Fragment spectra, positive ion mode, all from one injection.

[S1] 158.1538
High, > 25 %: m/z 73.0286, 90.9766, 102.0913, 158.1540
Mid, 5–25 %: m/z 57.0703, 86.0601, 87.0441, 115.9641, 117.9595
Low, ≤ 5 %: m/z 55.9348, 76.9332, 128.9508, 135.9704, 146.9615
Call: Best ion formula, uncertain: C9H20NO+. tR 461 s.

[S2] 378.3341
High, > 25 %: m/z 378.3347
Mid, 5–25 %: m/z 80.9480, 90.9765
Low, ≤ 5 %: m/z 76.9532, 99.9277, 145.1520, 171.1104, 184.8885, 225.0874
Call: The ion is C22H45NNaO2+. This ion alone may not settle the call. tR 459 s.

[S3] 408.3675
High, > 25 %: m/z 89.0597, 90.9768, 112.9999, 133.0858, 169.0264, 195.1228 [C8H19O5+]
Mid, 5–25 %: m/z 57.0704 [C4H9+], 71.0858 [C5H11+], 71.8897, 73.0288 [C3H5O2+], 75.8913, 83.0857 [C6H11+], 85.1014 [C6H13+], 107.0699 [C4H11O3+], 169.8872, 207.8739, 208.8581, 263.9061
Call: Best ion formula, uncertain: C22H50NO5+. Class: Organooxygen compounds. Confidence 0.66. tR 463 s.
Ranked candidates for C22H46O5 [M+NH4]+: 2-[2-[2-(2-tetradecoxyethoxy)ethoxy]ethoxy]ethanol, CCCCCCCCCCCCCCOCCOCCOCCOCCO, p=0.28; CCCCCCCCCCCCC(C)OCCOCCOCCOCCO (in silico), p=0.03; not listed, p=0.69

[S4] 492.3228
High, > 25 %: m/z 251.0464 [C12H12O4P+], 307.1086 [C16H20O4P+], 363.1720 [C20H28O4P+], 419.2347 [C24H36O4P+ loss of C4H11N]
Mid, 5–25 %: m/z 57.0704 [C4H9+], 90.9765, 288.9200, 308.1123, 364.1747, 475.2957 [C28H44O4P+ loss of NH3]
Call: Tentatively bis(2,4-ditert-butylphenyl) hydrogen phosphate, CC(C)(C)c1ccc(OP(=O)(O)Oc2ccc(C(C)(C)C)cc2C(C)(C)C)c(C(C)(C)C)c1 (C28H43O4P, [M+NH4]+). Class: Organic phosphoric acids and derivatives. Confidence 0.64. tR 460 s.
Ranked candidates for C28H43O4P [M+NH4]+: bis(2,4-ditert-butylphenyl) hydrogen phosphate, CC(C)(C)c1ccc(OP(=O)(O)Oc2ccc(C(C)(C)C)cc2C(C)(C)C)c(C(C)(C)C)c1, p=0.64; bis(2,6-ditert-butylphenyl) hydrogen phosphate, CC(C)(C)c1cccc(C(C)(C)C)c1OP(=O)(O)Oc1c(C(C)(C)C)cccc1C(C)(C)C, p=0.04; bis(3,5-ditert-butylphenyl) hydrogen phosphate, CC(C)(C)c1cc(OP(=O)(O)Oc2cc(C(C)(C)C)cc(C(C)(C)C)c2)cc(C(C)(C)C)c1, p=0.03; not listed, p=0.29

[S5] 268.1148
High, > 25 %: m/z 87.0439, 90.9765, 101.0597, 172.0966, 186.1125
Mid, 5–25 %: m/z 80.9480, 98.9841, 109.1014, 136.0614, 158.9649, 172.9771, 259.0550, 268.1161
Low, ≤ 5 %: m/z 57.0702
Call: By mass alone: 172.0966 C8H14NO3+, 136.0614 C5H6N5+, 109.1014 C8H13+, 101.0597 C5H9O2+, 87.0439 C4H7O2+. Formula: undetermined. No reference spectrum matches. tR 457 s.

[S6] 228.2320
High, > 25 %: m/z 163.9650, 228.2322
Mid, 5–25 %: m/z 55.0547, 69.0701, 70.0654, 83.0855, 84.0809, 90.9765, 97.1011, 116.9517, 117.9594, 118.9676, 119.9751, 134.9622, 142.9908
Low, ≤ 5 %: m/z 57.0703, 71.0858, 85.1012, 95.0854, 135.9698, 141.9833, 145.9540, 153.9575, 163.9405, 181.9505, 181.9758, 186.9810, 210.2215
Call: Ion C14H30NO+, likely [M+H]+ of C14H29NO; structure open. tR 462 s.

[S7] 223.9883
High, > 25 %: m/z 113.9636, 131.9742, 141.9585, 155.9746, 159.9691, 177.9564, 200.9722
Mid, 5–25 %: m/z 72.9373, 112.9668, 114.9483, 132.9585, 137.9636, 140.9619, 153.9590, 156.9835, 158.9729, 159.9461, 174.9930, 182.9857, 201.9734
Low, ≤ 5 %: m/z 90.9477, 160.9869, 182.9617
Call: Likely inorganic or metal-containing ion. Confidence 0.80. tR 448 s.

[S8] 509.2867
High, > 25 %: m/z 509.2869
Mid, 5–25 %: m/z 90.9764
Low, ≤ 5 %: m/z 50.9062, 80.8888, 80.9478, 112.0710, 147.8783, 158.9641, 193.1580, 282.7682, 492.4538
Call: The ion is C29H42NaO6+. This ion alone may not settle the call. tR 458 s.

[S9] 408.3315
High, > 25 %: m/z 73.0287 [C3H5O2+], 89.0597, 133.0861, 169.0256, 195.1227 [C8H19O5+]
Mid, 5–25 %: m/z 57.0703 [C4H9+], 71.0857 [C5H11+], 80.9478, 85.1012 [C6H13+], 90.9765, 107.0709 [C4H11O3+], 112.9996, 151.0967 [C6H15O4+], 177.1120, 363.3106 [C20H43O5+ loss of CH3NO]
Low, ≤ 5 %: m/z 69.0700 [C5H9+], 143.0860 [C11H11+], 220.9344
Call: Tentatively 2-[2-[2-(2-dodecoxyethoxy)ethoxy]ethoxy]ethyl formate, CCCCCCCCCCCCOCCOCCOCCOCCOC=O or a related isomer (C21H42O6, [M+NH4]+). Class: Carboxylic acids and derivatives. Confidence 0.68. tR 461 s.
Ranked candidates for C21H42O6 [M+NH4]+: 2-[2-[2-(2-dodecoxyethoxy)ethoxy]ethoxy]ethyl formate, CCCCCCCCCCCCOCCOCCOCCOCCOC=O, p=0.68; not listed, p=0.32

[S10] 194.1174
High, > 25 %: m/z 135.0440 [C8H7O2+ loss of C3H9N], 194.1174 [C11H16NO2+ precursor]
Mid, 5–25 %: m/z 58.0655 [C3H8N+]
Low, ≤ 5 %: m/z 107.0490 [C7H7O+ loss of C4H9NO], 111.9681, 112.9668, 116.9680, 136.0474
Call: Tentatively (4-carboxyphenyl)methyl-trimethylazanium, C[N+](C)(C)Cc1ccc(C(=O)O)cc1 (C11H16NO2, [M]+). Confidence 0.57. tR 455 s.
Ranked candidates for C11H16NO2 [M]+: (4-carboxyphenyl)methyl-trimethylazanium, C[N+](C)(C)Cc1ccc(C(=O)O)cc1, p=0.57; (3-carboxyphenyl)methyl-trimethylazanium, C[N+](C)(C)Cc1cccc(C(=O)O)c1, p=0.06; not listed, p=0.37

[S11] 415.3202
High, > 25 %: m/z 90.9766, 97.0648 [C6H9O+], 109.0648 [C7H9O+], 415.3220 [C27H43O3+ precursor]
Mid, 5–25 %: m/z 64.9774, 80.9477, 81.0702 [C6H9+], 83.0493 [C5H7O+], 95.0854 [C7H11+], 119.0855 [C9H11+], 133.9824, 193.1830, 220.9345, 369.3173, 397.3105 [C27H41O2+ loss of H2O]
Low, ≤ 5 %: m/z 83.0856 [C6H11+], 97.0250, 111.0011
Call: Tentatively Delta4-dafachronate, CC(CCCC(C)C1CCC2C3CCC4=CC(=O)CCC4(C)C3CCC12C)C(=O)O or a related isomer (C27H42O3, [M+H]+). Class: Steroids and steroid derivatives. Confidence 0.51. tR 450 s.
Ranked candidates for C27H42O3 [M+H]+: Delta4-dafachronate, CC(CCCC(C)C1CCC2C3CCC4=CC(=O)CCC4(C)C3CCC12C)C(=O)O, p=0.28; CC(CO)CCCC(C)C1CC(=O)C2C3CCC4=CC(=O)CCC4(C)C3CCC12C, p=0.04; CC(CO)CCCC(C)C1C(=O)CC2C3CCC4=CC(=O)CCC4(C)C3CCC21C, p=0.04; CC(C)CCCC(C(=O)O)C1CCC2C3CCC4=CC(=O)CCC4(C)C3CCC12C (in silico), p=0.03; not listed, p=0.61

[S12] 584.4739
High, > 25 %: m/z 89.0597 [C4H9O2+], 133.0858 [C6H13O3+]
Mid, 5–25 %: m/z 73.0287 [C3H5O2+], 90.9768, 177.1118 [C8H17O4+], 371.2285 [C16H35O9+]
Low, ≤ 5 %: m/z 57.0703 [C4H9+], 105.0166, 226.9502
Call: Tentatively CCCCCCCCCCCCCCOCCOCCOCCOCCOCCOCCOCCOCCO or a related isomer (C30H62O9, [M+NH4]+). Class: Organooxygen compounds. Confidence 0.60. tR 456 s.
Ranked candidates for C30H62O9 [M+NH4]+: CCCCCCCCCCCCCCOCCOCCOCCOCCOCCOCCOCCOCCO, p=0.60; not listed, p=0.40

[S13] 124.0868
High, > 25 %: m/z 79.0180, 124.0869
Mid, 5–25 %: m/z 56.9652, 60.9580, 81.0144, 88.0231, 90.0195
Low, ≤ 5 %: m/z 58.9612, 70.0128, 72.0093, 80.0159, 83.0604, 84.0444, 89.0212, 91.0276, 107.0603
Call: Best ion formula, uncertain: C6H10N3+. tR 455 s.

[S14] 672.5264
High, > 25 %: m/z 89.0597 [C4H9O2+], 133.0858 [C6H13O3+]
Mid, 5–25 %: m/z 57.0703 [C4H9+], 67.9183, 71.0857 [C5H11+], 87.0442 [C4H7O2+], 97.1009 [C7H13+], 100.9569, 114.9925, 117.0911 [C6H13O2+], 177.1121 [C8H17O4+], 277.1444 [C16H21O4+], 403.1922, 409.1546
Call: Tentatively CCCCCCCCCCCCCCOCCOCCOCCOCCOCCOCCOCCOCCOCCOCCO or a related isomer (C34H70O11, [M+NH4]+). Class: Organooxygen compounds. Confidence 0.58. tR 460 s.
Ranked candidates for C34H70O11 [M+NH4]+: CCCCCCCCCCCCCCOCCOCCOCCOCCOCCOCCOCCOCCOCCOCCO, p=0.58; not listed, p=0.42

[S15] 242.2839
High, > 25 %: m/z 57.0703 [C4H9+], 71.0858 [C5H11+], 242.2841 [C16H36N+ precursor]
Mid, 5–25 %: m/z 85.1014 [C6H13+], 131.9743, 159.9694, 178.9598
Low, ≤ 5 %: m/z 113.9637, 114.9558, 116.9743, 141.9587, 177.9797, 183.9575, 184.8887, 199.8466, 201.9758
Call: The ion is C16H36N+. Class: Organonitrogen compounds. This scan alone may not settle the call. Confidence 0.96. tR 462 s.

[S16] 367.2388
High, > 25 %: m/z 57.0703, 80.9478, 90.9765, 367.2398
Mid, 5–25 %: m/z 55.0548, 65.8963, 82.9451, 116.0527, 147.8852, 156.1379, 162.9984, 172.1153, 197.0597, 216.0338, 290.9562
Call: By mass alone: 57.0703 C4H9+, 55.0548 C4H7+. Formula: undetermined. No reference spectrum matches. tR 453 s.

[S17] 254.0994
High, > 25 %: m/z 87.0441 [C4H7O2+], 172.0968 [C8H14NO3+ loss of C2H3NaO2]
Mid, 5–25 %: m/z 101.0598 [C5H9O2+], 186.1124 [C9H16NO3+ loss of CHNaO2], 194.0784 [C8H13NNaO3+ loss of C2H4O2], 254.0995 [C10H17NNaO5+ precursor]
Low, ≤ 5 %: m/z 173.1000
Call: Tentatively 2-[acetyl(2-acetyloxyethyl)amino]ethyl acetate, CC(=O)OCCN(CCOC(C)=O)C(C)=O (C10H17NO5, [M+Na]+). Class: Carboxylic acids and derivatives. Confidence 0.65. tR 459 s.
Ranked candidates for C10H17NO5 [M+Na]+: 2-[acetyl(2-acetyloxyethyl)amino]ethyl acetate, CC(=O)OCCN(CCOC(C)=O)C(C)=O, p=0.65; not listed, p=0.35

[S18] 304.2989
High, > 25 %: m/z 304.2990 [C21H38N+ precursor]
Mid, 5–25 %: m/z 80.0496 [C5H6N+], 90.9766, 91.0542 [C7H7+]
Low, ≤ 5 %: m/z 57.0703 [C4H9+], 67.0545 [C5H7+], 71.0857 [C5H11+], 81.0699 [C6H9+], 93.0698 [C7H9+], 95.0854 [C7H11+], 105.0698 [C8H9+], 107.0853 [C8H11+], 109.1012 [C8H13+], 119.0853 [C9H11+], 121.1009 [C9H13+], 131.0854 [C10H11+], 133.1006 [C10H13+], 135.1164 [C10H15+], 137.1325 [C10H17+], 147.1162 [C11H15+], 163.1483 [C12H19+], 177.1640 [C13H21+], 180.1014, 207.1376, 212.2373 [C14H30N+ loss of C7H8], 221.1531, 235.1683, 287.2357
Call: [M]+ of C21H38N; probably Cetylpyridinium, CCCCCCCCCCCCCCCC[n+]1ccccc1 or a near isomer. Class: Pyridines and derivatives. This scan alone may not settle the call. Confidence 0.84. tR 462 s.
Ranked candidates for C21H38N [M]+: Cetylpyridinium, CCCCCCCCCCCCCCCC[n+]1ccccc1, p=0.84; not listed, p=0.16

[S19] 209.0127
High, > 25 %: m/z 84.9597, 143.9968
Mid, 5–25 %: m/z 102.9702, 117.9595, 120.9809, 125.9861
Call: Likely inorganic or metal-containing ion. Confidence 0.80. tR 452 s.

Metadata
Source: Mus musculus
MS platform: Q Exactive
Preparation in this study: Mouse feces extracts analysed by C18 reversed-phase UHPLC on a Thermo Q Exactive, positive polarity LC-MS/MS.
Medium: high-fat diet
Material: feces
Genotype: Fpr1 knockout
Title: SEED - Fpr1
Tags: Type 2 Diabetes, High Fat Diet, Metabolomics, Fpr1
